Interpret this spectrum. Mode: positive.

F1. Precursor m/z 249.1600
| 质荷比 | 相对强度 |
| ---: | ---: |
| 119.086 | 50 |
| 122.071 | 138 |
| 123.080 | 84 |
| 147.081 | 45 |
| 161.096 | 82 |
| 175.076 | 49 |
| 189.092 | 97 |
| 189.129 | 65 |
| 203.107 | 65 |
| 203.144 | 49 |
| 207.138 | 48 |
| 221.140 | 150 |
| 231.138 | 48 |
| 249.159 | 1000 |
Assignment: By mass alone: 119.086 C9H11+. No confident formula. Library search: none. Elutes at 36 s.

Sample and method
Source given for the study: environmental samples
MS platform: Q Exactive
Preparation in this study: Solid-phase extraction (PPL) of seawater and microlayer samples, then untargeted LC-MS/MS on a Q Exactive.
Material: total organic matter
Extract: solid-phase extraction (PPL)
Setting: seaspray mesocosm
Data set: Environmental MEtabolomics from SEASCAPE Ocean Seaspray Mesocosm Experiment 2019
